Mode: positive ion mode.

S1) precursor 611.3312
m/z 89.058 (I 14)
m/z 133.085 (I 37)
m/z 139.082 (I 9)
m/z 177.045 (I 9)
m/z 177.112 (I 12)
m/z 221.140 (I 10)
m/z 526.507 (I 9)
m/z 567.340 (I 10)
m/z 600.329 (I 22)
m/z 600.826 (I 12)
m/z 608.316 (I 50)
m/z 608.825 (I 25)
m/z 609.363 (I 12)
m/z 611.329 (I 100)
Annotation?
Precursor loses CO2 to 567.340. Observed at 2.3 min.

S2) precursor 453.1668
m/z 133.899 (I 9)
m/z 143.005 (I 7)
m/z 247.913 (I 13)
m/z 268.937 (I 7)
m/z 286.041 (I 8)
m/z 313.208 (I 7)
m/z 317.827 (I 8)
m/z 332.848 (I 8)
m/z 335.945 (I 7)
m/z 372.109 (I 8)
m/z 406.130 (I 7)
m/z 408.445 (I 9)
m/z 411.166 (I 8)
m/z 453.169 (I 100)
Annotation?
Ion formula probably C24H30KO6+. Another ion of the same compound would help confirm this. Observed at 3.7 min.

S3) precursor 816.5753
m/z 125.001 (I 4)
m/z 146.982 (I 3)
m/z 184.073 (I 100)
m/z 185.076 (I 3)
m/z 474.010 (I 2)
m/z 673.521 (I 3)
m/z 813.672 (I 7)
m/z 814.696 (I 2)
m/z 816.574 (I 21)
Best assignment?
Likely the lipid PC 36:3;O2 (C44H82NO10P, [M+H]+). This scan alone may not settle the call. Estimated probability 0.72. Observed at 9.6 min.
Peaks: 184.073 C5H15NO4P+ | 816.574 C44H83NO10P+ precursor

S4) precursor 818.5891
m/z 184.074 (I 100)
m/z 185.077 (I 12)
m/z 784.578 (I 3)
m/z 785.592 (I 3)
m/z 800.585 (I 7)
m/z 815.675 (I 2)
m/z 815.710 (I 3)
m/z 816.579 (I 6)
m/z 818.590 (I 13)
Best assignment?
A weak lead: PC 36:2;O2, C44H84NO10P, [M+H]+. The call may need more than this one scan. Estimated probability 0.56. Observed at 10.3 min.

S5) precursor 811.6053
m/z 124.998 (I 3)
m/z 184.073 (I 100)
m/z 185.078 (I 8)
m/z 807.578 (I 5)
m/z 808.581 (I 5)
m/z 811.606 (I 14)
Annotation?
Likely the lipid PC 38:4 (C46H84NO8P, [M+H]+). What was isolated is the M+1 isotope of that ion. Estimated probability 0.75. Observed at 12.3 min.

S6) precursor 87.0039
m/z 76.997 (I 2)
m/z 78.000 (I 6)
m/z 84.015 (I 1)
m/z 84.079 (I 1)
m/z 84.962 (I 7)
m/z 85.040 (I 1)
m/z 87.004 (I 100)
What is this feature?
Unknown. Observed at 14.9 min.

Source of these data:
Mass spectrometer: maXis
Run type: pooled QC
Project: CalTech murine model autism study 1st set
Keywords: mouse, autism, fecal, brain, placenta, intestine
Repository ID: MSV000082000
